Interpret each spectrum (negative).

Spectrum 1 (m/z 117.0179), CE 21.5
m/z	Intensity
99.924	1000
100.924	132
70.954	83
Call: Likely inorganic or metal-containing ion. The spectrum may be mixed. It comes off at 490 s.

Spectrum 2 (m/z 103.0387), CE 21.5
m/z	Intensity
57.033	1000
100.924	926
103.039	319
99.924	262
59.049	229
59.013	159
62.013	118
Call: Losses from the precursor: CH2O2 to 57.033. No confident formula. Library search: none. The spectrum may be mixed. It comes off at 487 s.

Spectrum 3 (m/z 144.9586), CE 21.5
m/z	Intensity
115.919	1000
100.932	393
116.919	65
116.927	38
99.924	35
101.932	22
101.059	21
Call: Likely inorganic or metal-containing ion. The spectrum may be mixed. It comes off at 486 s.

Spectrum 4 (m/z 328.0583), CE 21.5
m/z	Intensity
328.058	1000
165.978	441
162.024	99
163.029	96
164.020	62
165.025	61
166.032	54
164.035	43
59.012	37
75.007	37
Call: Ion C16H14N3OS2-, likely [M-H]- of C16H15N3OS2; structure open. It comes off at 485 s.
Peaks:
  165.025 = C8H7NOS-•
  165.978 = C7H4NS2-
  328.058 = C16H14N3OS2- precursor

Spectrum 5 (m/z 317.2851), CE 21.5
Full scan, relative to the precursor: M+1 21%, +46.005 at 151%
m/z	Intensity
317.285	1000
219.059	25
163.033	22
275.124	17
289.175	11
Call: Best ion formula, uncertain: C22H37O-. This ion alone may not settle the call. It comes off at 486 s.

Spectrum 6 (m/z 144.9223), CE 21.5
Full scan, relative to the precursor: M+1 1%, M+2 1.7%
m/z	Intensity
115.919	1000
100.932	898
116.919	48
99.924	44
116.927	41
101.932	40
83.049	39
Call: Likely inorganic or metal-containing ion. It comes off at 489 s.

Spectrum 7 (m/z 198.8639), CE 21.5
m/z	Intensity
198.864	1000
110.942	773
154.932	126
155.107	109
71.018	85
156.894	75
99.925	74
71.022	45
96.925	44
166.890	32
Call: Likely inorganic or metal-containing ion. The spectrum may be mixed. It comes off at 487 s.

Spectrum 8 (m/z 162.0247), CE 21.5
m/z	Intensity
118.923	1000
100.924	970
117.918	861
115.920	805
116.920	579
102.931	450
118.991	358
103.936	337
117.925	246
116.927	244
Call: Likely inorganic or metal-containing ion. The spectrum may be mixed. It comes off at 487 s.

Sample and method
Organism or sample type: Solanum lycopersicum
Acquired on: Thermo Q Exactive Plus Orbitrap
Extract: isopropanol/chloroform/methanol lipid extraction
Material: roots
Strain: Moneymaker
Treatment: control (no waterlogging)
Method: C30 reversed phase, negative mode
Data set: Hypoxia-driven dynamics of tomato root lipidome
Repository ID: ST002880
